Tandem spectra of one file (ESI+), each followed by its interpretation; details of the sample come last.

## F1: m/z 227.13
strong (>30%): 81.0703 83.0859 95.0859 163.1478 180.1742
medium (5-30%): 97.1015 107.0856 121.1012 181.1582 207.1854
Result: Small ions: 163.1478 C12H19+, 121.1012 C9H13+, 107.0856 C8H11+, 97.1015 C7H13+, 95.0859 C7H11+, 83.0859 C6H11+, 81.0703 C6H9+. Retention time: 766 s.

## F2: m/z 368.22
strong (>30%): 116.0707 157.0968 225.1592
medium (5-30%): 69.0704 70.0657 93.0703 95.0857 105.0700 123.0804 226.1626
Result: Small ions: 116.0707 C5H10NO2+, 105.0700 C8H9+, 95.0857 C7H11+, 93.0703 C7H9+, 70.0657 C4H8N+, 69.0704 C5H9+. Retention time: 767 s.

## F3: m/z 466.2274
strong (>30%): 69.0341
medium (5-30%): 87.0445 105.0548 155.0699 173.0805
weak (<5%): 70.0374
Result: Small ions: 105.0548 C4H9O3+, 87.0445 C4H7O2+, 69.0341 C4H5O+. Retention time: 769 s.

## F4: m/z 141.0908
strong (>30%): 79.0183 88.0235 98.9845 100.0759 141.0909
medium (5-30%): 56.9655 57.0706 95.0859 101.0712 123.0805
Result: Small ions: 123.0805 C8H11O+, 101.0712 C4H9N2O+, 100.0759 C5H10NO+, 95.0859 C7H11+, 57.0706 C4H9+. Retention time: 769 s.

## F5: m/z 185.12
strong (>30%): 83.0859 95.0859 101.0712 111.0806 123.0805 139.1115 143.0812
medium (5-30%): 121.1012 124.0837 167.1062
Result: Not annotated. Retention time: 771 s.

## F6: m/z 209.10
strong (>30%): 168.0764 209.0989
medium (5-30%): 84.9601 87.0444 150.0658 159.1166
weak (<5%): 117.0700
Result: Small ions: 159.1166 C12H15+. Retention time: 771 s.

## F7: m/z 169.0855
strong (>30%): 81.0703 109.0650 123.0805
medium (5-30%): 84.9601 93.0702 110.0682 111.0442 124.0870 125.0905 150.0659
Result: Small ions: 124.0870 C6H10N3+, 123.0805 C8H11O+, 111.0442 C6H7O2+, 109.0650 C7H9O+, 93.0702 C7H9+, 81.0703 C6H9+. Retention time: 773 s.

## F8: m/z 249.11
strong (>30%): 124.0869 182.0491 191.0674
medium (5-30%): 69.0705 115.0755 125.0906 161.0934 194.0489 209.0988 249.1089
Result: Small ions: 124.0869 C6H10N3+, 115.0755 C6H11O2+, 69.0705 C5H9+. Retention time: 773 s.

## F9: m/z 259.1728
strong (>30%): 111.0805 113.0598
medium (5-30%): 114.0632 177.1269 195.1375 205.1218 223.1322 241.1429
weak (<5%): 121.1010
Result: Small ions: 113.0598 C6H9O2+, 111.0805 C7H11O+. Retention time: 773 s.

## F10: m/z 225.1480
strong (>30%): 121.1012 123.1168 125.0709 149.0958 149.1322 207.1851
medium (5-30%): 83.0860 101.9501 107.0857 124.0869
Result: Small ions: 149.1322 C11H17+, 123.1168 C9H15+, 121.1012 C9H13+, 107.0857 C8H11+, 83.0860 C6H11+. Retention time: 773 s.

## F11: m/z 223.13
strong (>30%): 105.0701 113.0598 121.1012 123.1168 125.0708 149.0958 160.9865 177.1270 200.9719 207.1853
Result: Small ions: 123.1168 C9H15+, 113.0598 C6H9O2+. Retention time: 774 s.

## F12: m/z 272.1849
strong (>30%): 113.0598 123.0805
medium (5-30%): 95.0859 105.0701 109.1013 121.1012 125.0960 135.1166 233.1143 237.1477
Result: Small ions: 135.1166 C10H15+, 121.1012 C9H13+, 113.0598 C6H9O2+, 109.1013 C8H13+, 95.0859 C7H11+. Retention time: 775 s.

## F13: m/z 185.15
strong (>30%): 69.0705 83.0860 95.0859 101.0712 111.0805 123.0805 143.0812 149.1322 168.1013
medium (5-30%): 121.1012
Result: No confident match or formula. Retention time: 775 s.

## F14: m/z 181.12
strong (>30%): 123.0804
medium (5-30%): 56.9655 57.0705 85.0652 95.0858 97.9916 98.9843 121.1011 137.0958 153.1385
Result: Small ions: 85.0652 C5H9O+, 57.0705 C4H9+. Retention time: 775 s.

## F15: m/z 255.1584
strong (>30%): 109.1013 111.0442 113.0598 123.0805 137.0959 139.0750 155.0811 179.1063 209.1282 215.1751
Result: Small ions: 123.0805 C8H11O+, 113.0598 C6H9O2+, 111.0442 C6H7O2+, 109.1013 C8H13+. Retention time: 776 s.

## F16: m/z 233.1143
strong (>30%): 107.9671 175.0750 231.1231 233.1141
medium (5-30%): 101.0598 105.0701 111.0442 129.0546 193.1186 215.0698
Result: Small ions: 111.0442 C6H7O2+, 105.0701 C8H9+, 101.0598 C5H9O2+. Retention time: 776 s.

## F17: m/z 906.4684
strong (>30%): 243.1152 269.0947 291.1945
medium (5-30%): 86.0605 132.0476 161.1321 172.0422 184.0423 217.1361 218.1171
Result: Small ions: 161.1321 C12H17+, 86.0605 C4H8NO+. Retention time: 776 s.

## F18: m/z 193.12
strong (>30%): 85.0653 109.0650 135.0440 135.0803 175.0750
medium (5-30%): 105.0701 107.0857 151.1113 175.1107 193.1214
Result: Small ions: 85.0653 C5H9O+. Retention time: 777 s.

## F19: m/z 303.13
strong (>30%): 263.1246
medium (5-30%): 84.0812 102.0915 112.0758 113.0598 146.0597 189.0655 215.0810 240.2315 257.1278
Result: Small ions: 113.0598 C6H9O2+, 112.0758 C6H10NO+, 102.0915 C5H12NO+, 84.0812 C5H10N+. Retention time: 777 s.

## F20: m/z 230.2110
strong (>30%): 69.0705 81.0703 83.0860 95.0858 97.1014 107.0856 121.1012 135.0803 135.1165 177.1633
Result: Small ions: 97.1014 C7H13+, 83.0860 C6H11+, 69.0705 C5H9+. Retention time: 778 s.

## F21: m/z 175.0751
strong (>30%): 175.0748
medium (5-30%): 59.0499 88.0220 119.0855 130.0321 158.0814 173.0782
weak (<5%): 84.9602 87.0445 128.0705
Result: Small ions: 119.0855 C9H11+, 87.0445 C4H7O2+, 59.0499 C3H7O+. Retention time: 779 s.

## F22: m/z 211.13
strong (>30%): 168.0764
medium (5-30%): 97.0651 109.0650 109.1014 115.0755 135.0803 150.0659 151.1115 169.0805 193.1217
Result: Small ions: 168.0764 C7H10N3O2+, 150.0659 C7H8N3O+, 115.0755 C6H11O2+. Retention time: 779 s.

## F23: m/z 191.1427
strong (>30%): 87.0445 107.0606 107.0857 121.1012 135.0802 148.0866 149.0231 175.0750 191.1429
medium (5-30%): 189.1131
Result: Small ions: 148.0866 C8H10N3+, 121.1012 C9H13+, 107.0857 C8H11+. Retention time: 780 s.

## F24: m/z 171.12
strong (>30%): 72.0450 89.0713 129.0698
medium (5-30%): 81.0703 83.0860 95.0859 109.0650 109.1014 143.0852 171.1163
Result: Small ions: 109.1014 C8H13+, 95.0859 C7H11+, 83.0860 C6H11+, 81.0703 C6H9+. Retention time: 780 s.

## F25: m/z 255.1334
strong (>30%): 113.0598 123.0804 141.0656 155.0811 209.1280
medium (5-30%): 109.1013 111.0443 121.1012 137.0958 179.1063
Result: Small ions: 141.0656 C6H9N2O2+, 121.1012 C9H13+, 113.0598 C6H9O2+, 111.0443 C6H7O2+, 109.1013 C8H13+. Retention time: 780 s.

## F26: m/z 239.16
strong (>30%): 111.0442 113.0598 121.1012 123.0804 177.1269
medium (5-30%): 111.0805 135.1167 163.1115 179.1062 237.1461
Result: No annotation. Retention time: 781 s.

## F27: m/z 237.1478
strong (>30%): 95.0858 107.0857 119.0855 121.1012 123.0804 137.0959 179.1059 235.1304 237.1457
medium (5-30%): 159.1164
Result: Small ions: 121.1012 C9H13+, 119.0855 C9H11+, 107.0857 C8H11+, 95.0858 C7H11+. Retention time: 781 s.

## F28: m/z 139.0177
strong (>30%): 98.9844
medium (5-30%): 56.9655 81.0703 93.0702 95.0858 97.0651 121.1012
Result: No annotation. Retention time: 782 s.

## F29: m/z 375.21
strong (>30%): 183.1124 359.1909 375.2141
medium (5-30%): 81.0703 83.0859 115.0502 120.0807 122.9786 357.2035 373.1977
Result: Small ions: 120.0807 C8H10N+, 115.0502 C4H7N2O2+, 83.0859 C6H11+, 81.0703 C6H9+. Retention time: 783 s.

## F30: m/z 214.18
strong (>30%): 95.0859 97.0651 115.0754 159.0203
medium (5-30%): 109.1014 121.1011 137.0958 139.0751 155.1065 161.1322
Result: Small ions: 115.0754 C6H11O2+, 109.1014 C8H13+, 97.0651 C6H9O+, 95.0859 C7H11+. Retention time: 783 s.

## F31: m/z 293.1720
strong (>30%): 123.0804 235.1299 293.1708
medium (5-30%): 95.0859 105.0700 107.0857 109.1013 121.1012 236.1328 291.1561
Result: Small ions: 121.1012 C9H13+, 109.1013 C8H13+, 107.0857 C8H11+, 95.0859 C7H11+. Retention time: 784 s.

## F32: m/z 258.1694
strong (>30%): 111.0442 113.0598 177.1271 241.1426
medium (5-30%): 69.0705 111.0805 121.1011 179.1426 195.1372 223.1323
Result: Small ions: 121.1011 C9H13+, 113.0598 C6H9O2+, 111.0805 C7H11O+, 111.0442 C6H7O2+, 69.0705 C5H9+. Retention time: 785 s.

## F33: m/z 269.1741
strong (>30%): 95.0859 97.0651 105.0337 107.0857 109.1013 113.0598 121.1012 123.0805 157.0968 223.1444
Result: Small ions: 123.0805 C8H11O+, 121.1012 C9H13+, 113.0598 C6H9O2+, 109.1013 C8H13+, 107.0857 C8H11+, 97.0651 C6H9O+, 95.0859 C7H11+. Retention time: 786 s.

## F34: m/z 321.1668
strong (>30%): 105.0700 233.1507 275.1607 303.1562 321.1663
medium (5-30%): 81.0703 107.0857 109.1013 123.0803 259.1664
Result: Small ions: 109.1013 C8H13+, 107.0857 C8H11+, 105.0700 C8H9+, 81.0703 C6H9+. Retention time: 788 s.

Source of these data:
Organism: Nostoc punctiforme
Acquired on: Q Exactive
Preparation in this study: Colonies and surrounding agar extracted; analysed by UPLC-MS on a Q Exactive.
This injection: medium: BG110 agar (no nitrogen); genotype: wild type; extract: colony and surrounding agar; strain: ATCC 29133 (PCC 73102)
Data set: Nostoc punctiforme ATCC 29133
Accession: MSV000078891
